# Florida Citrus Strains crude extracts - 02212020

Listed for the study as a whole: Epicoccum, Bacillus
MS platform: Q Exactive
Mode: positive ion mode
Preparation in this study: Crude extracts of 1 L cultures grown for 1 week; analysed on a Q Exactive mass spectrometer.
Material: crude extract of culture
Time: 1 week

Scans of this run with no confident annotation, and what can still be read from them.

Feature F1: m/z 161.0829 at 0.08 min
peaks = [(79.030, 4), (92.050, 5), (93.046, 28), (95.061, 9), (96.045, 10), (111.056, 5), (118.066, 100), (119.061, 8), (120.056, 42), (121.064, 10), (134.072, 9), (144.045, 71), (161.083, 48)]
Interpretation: The ion is C8H9N4+. A better scan would help confirm this.

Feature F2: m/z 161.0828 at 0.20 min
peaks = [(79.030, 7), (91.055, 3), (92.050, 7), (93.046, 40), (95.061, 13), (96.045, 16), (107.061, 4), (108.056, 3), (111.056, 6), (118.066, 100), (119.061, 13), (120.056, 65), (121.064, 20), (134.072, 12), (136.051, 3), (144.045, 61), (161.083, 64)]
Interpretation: The ion is C8H9N4+. A better scan would help confirm this.

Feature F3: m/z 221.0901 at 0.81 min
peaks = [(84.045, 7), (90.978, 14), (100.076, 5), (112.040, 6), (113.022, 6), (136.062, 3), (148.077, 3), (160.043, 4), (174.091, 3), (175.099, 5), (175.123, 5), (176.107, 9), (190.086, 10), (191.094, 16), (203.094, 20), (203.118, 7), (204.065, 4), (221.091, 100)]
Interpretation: Losses from the precursor: NH3 to 204.065. Fragments with one fitting formula: 136.062 C5H6N5+, 112.040 C5H6NO2+, 100.076 C5H10NO+, 84.045 C4H6NO+. Often a marker: 136.062 (protonated adenine), 84.045 (glutamate or glutamine fragment); isomers are possible.

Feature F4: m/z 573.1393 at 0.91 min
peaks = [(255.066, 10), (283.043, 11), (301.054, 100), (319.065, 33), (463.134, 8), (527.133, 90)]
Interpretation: Candidate ion formulas, none certain: C27H29N2O8S2+ 0.15.

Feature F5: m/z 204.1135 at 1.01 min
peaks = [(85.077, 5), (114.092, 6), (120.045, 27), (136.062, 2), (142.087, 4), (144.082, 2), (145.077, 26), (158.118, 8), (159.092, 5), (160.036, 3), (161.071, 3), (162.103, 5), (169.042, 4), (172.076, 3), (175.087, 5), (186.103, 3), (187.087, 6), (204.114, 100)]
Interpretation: Ion formula probably C11H14N3O+.
Peak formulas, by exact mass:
- m/z 85.077 C4H9N2+
- m/z 120.045 C7H6NO+
- m/z 144.082 C10H10N+
- m/z 145.077 C9H9N2+
- m/z 159.092 C10H11N2+
- m/z 161.071 C9H9N2O+
- m/z 162.103 C9H12N3+
- m/z 175.087 C10H11N2O+
- m/z 186.103 C11H12N3+
- m/z 187.087 C11H11N2O+
- m/z 204.114 C11H14N3O+ precursor

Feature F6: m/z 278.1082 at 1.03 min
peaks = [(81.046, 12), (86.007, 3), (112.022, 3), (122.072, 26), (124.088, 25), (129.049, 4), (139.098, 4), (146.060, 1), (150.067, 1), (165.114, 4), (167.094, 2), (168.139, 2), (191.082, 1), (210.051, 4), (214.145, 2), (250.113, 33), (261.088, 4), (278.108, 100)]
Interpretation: Losses from the precursor: CO to 250.113. Candidate ion formulas, none certain: C12H16N5OS+ 0.85. If right, neutral C12H15N5OS, [M+H]+. Assuming C12H16N5OS+: assigned ions: 250.113 C11H16N5S+, 167.094 C7H11N4O+, 165.114 C8H13N4+, 139.098 C6H11N4+, 129.049 C5H9N2S+, 124.088 C6H10N3+, 122.072 C6H8N3+, 112.022 C5H6NS+, 86.007 C3H4NS+, 81.046 C4H5N2+.

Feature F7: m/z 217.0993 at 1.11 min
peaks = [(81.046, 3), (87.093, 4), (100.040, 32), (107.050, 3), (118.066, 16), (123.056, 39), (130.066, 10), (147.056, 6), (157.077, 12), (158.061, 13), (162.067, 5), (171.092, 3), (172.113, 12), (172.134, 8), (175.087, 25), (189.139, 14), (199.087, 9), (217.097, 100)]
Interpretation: Fragments with one fitting formula: 157.077 C10H9N2+, 130.066 C9H8N+, 123.056 C6H7N2O+, 118.066 C8H8N+, 107.050 C7H7O+, 81.046 C4H5N2+. Often a marker: 130.066 (indole methylene); isomers are possible.

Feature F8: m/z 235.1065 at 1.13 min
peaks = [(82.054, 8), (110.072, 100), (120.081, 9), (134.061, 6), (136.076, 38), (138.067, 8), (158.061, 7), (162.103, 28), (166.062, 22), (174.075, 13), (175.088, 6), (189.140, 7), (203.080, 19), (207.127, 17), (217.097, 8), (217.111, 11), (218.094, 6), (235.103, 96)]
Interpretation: Ion formula probably C10H16N2NaO3+. Another ion of the same compound would help confirm this.

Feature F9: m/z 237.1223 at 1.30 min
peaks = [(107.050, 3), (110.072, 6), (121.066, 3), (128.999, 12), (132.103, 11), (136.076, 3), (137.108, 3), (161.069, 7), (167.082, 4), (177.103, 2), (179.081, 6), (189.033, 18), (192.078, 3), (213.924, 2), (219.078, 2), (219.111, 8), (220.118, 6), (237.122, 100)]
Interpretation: The ion is C10H18N2NaO3+. Another ion of the same compound would help confirm this.

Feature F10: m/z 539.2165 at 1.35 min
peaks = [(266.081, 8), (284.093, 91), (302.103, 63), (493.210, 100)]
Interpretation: Candidate ion formulas, none certain: C27H31N4O8+ 0.11.

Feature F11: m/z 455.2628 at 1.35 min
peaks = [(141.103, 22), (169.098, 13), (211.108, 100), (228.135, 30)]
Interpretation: Ion formula probably C20H35N6O6+. Class: Carboxylic acids and derivatives.
Peak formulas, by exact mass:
- m/z 141.103 C7H13N2O+
- m/z 169.098 C8H13N2O2+
- m/z 211.108 C10H15N2O3+
- m/z 228.135 C10H18N3O3+
Ranked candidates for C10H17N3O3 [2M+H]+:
- CC(C)CC1NC(=O)C(CC(N)=O)NC1=O: 11%
- other: 89%

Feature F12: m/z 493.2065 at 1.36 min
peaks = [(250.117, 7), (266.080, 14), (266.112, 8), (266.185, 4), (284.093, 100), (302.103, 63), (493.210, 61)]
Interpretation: No annotation.

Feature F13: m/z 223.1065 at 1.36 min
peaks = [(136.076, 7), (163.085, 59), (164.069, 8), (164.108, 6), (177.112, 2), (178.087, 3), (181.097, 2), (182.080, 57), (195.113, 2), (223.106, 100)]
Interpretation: Ion formula probably C9H16N2NaO3+.
Peak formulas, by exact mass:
- m/z 136.076 C8H10NO+
- m/z 163.085 C7H12N2NaO+
- m/z 164.069 C7H11NNaO2+
- m/z 182.080 C7H13NNaO3+
- m/z 223.106 C9H16N2NaO3+ precursor

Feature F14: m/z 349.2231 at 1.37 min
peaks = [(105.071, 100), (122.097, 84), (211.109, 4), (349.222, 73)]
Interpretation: Fragments with one fitting formula: 122.097 C8H12N+, 105.071 C8H9+.

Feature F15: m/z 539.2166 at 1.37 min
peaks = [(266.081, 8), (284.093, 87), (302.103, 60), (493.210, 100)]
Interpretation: Candidate ion formulas, none certain: C27H31N4O8+ 0.15.

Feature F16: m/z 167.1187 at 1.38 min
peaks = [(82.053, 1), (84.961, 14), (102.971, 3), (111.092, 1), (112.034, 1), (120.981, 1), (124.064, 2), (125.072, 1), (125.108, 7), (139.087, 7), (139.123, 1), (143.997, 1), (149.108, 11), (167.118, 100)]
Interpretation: Likely formula C9H14N2O ([M+H]+, ion C9H15N2O+).
Peak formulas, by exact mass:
- m/z 111.092 C6H11N2+
- m/z 124.064 C6H8N2O+•
- m/z 125.108 C7H13N2+
- m/z 139.087 C7H11N2O+
- m/z 139.123 C8H15N2+
- m/z 149.108 C9H13N2+
- m/z 167.118 C9H15N2O+ precursor

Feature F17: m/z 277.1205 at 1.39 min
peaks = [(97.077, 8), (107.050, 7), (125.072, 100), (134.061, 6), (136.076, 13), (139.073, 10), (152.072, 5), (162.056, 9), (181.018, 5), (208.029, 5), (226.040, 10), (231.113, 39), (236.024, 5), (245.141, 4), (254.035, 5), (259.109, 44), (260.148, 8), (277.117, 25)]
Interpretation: Candidate ion formulas, none certain: C14H17N2O4+ 0.71. If right, neutral C14H16N2O4, [M+H]+. Assuming C14H17N2O4+: main product ions: 259.109 C14H15N2O3+, 231.113 C13H15N2O2+, 162.056 C9H8NO2+, 152.072 C8H10NO2+, 136.076 C8H10NO+, 134.061 C8H8NO+, 125.072 C6H9N2O+, 107.050 C7H7O+, 97.077 C5H9N2+.

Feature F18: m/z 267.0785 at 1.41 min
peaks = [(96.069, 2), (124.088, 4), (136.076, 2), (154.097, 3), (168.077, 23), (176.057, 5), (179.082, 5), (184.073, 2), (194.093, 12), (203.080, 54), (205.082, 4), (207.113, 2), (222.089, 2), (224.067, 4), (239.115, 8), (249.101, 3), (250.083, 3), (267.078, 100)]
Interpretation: Likely formula C10H16N2O3S ([M+Na]+, ion C10H16N2NaO3S+).
Peak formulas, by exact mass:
- m/z 179.082 C9H11N2O2+
- m/z 203.080 C9H12N2NaO2+
- m/z 267.078 C10H16N2NaO3S+ precursor
Ranked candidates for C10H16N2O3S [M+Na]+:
- Cyclo(L-Pro-OMet), C[S+]([O-])CCC1NC(=O)C2CCCN2C1=O: 12%
- other: 88%

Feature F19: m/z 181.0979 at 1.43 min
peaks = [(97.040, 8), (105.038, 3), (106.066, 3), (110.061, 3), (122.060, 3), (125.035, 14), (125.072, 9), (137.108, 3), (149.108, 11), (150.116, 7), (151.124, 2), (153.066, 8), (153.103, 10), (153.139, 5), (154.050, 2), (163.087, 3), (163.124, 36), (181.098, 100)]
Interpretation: Ion formula probably C9H13N2O2+.

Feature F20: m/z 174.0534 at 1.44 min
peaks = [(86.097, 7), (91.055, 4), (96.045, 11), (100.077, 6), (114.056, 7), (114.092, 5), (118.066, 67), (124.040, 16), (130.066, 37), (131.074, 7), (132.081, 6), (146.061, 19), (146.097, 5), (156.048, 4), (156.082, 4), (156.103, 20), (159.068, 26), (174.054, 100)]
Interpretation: Ion formula probably C8H9NNaO2+. Another ion of the same compound would help confirm this.

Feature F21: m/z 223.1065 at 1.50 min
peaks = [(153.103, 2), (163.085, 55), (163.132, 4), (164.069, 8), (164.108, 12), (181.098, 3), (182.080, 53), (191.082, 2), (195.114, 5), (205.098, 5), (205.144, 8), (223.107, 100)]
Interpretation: Ion formula probably C9H16N2NaO3+.
Peak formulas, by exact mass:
- m/z 163.085 C7H12N2NaO+
- m/z 164.069 C7H11NNaO2+
- m/z 181.098 C9H13N2O2+
- m/z 182.080 C7H13NNaO3+
- m/z 223.107 C9H16N2NaO3+ precursor

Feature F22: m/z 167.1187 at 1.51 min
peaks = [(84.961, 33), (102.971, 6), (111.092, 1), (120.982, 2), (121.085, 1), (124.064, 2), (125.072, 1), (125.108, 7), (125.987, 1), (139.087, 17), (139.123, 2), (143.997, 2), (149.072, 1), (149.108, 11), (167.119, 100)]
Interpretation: The ion is C9H15N2O+. A better scan would help confirm this.

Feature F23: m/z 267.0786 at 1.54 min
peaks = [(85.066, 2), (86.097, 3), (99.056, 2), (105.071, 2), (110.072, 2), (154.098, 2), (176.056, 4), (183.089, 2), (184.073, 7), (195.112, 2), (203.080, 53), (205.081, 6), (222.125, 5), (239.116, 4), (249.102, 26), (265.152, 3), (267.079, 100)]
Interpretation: Likely formula C10H16N2O3S ([M+Na]+, ion C10H16N2NaO3S+). A better scan would help confirm this.
Peak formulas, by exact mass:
- m/z 86.097 C5H12N+
- m/z 195.112 C8H16N2NaO2+
- m/z 203.080 C9H12N2NaO2+
- m/z 267.079 C10H16N2NaO3S+ precursor

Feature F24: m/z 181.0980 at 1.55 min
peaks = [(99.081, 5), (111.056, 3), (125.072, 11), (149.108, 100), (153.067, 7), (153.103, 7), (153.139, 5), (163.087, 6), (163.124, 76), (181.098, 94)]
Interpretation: Ion formula probably C9H13N2O2+.

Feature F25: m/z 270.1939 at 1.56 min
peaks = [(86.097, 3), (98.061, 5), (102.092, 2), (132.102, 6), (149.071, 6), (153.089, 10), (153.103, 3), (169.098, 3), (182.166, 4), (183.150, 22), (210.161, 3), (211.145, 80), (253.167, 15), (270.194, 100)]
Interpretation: Tentatively cyclo(L-Leu-Arg), CC(C)CC1NC(=O)C(CCCNC(=N)N)NC1=O or a related isomer (C12H23N5O2, [M+H]+). Class: Carboxylic acids and derivatives.
Peak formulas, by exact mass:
- m/z 98.061 C5H8NO+
- m/z 132.102 C6H14NO2+
- m/z 182.166 C10H20N3+
- m/z 183.150 C10H19N2O+
- m/z 210.161 C11H20N3O+
- m/z 211.145 C11H19N2O2+
- m/z 253.167 C12H21N4O2+
- m/z 270.194 C12H24N5O2+ precursor
Ranked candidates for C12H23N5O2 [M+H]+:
- cyclo(L-Leu-Arg), CC(C)CC1NC(=O)C(CCCNC(=N)N)NC1=O: 36%
- CCC(C)C1NC(=O)C(CCCNC(=N)N)NC1=O (in silico): 8%
- other: 56%
